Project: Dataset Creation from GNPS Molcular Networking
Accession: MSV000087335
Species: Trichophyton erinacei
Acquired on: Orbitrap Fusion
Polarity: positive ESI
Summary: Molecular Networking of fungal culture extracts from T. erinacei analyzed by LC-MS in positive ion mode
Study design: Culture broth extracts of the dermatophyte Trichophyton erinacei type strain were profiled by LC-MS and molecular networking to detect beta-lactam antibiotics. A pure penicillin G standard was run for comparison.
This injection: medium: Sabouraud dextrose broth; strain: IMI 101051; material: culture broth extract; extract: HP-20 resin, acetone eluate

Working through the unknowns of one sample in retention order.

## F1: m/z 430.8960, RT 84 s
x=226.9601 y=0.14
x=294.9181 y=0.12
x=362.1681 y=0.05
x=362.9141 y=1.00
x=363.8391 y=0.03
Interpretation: Reads as inorganic or metal-containing ion.

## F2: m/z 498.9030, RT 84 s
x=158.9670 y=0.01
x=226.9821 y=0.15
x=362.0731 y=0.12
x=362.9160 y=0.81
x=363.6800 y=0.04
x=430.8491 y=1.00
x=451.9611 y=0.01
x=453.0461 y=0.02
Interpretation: Reads as inorganic or metal-containing ion.

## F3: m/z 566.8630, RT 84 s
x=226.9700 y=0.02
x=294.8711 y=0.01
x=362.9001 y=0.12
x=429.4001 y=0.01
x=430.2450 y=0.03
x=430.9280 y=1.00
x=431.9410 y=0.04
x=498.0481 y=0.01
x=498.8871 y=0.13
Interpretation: Reads as inorganic or metal-containing ion.

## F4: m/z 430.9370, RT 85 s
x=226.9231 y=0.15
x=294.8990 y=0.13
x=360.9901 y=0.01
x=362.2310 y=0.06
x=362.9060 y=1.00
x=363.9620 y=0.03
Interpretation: Reads as inorganic or metal-containing ion.

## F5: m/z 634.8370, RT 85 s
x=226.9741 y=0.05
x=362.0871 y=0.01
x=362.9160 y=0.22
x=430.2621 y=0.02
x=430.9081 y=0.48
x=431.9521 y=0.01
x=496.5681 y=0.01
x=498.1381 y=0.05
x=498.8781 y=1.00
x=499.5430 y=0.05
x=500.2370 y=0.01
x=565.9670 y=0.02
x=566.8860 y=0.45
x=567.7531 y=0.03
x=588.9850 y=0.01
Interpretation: Reads as inorganic or metal-containing ion.

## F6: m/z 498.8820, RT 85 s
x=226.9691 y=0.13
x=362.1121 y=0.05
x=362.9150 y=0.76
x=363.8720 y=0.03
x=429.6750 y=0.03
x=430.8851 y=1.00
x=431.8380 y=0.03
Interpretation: Reads as inorganic or metal-containing ion.

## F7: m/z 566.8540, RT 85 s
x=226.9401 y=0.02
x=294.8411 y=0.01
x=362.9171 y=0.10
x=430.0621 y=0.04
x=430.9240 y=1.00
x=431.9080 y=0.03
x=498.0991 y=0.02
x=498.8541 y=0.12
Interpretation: Reads as inorganic or metal-containing ion.

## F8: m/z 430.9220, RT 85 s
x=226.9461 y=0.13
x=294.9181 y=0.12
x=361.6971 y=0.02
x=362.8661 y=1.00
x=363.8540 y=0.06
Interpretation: Reads as inorganic or metal-containing ion.

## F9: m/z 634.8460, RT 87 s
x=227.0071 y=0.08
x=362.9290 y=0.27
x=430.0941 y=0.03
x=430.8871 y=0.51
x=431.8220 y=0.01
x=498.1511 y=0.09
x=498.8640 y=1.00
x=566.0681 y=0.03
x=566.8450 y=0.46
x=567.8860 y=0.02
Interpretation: Reads as inorganic or metal-containing ion.

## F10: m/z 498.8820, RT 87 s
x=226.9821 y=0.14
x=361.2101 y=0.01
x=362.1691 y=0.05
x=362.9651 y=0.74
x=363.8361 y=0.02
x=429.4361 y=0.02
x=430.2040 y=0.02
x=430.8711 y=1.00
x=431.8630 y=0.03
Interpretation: Reads as inorganic or metal-containing ion.

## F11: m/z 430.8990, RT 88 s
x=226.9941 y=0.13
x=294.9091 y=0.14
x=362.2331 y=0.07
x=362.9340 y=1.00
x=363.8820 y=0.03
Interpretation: Reads as inorganic or metal-containing ion.

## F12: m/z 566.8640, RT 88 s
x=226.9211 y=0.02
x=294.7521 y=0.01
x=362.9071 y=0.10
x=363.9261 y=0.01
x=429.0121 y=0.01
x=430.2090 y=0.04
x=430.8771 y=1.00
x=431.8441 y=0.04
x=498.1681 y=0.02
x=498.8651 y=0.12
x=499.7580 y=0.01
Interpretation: Reads as inorganic or metal-containing ion.

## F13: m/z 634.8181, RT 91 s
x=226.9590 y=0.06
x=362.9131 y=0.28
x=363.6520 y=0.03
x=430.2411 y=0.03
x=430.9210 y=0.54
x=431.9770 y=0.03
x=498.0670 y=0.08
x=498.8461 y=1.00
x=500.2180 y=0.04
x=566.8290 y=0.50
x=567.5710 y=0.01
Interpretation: Reads as inorganic or metal-containing ion.

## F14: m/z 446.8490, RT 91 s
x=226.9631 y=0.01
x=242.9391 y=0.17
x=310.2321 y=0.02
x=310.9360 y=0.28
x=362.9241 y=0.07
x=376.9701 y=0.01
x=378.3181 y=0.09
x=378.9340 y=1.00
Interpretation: Reads as inorganic or metal-containing ion.

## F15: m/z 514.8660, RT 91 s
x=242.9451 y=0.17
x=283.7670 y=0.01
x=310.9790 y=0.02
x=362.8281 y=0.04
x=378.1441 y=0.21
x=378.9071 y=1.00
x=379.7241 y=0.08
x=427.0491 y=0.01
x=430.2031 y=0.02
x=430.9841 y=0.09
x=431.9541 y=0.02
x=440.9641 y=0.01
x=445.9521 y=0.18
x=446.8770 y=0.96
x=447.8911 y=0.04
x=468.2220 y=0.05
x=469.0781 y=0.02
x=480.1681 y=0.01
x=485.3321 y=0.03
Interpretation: Reads as inorganic or metal-containing ion.

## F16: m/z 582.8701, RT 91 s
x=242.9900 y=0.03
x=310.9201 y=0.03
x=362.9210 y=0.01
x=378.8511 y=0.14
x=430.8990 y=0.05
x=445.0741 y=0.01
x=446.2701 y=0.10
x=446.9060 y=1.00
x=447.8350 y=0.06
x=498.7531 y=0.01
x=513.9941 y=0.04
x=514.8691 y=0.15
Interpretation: Reads as inorganic or metal-containing ion.
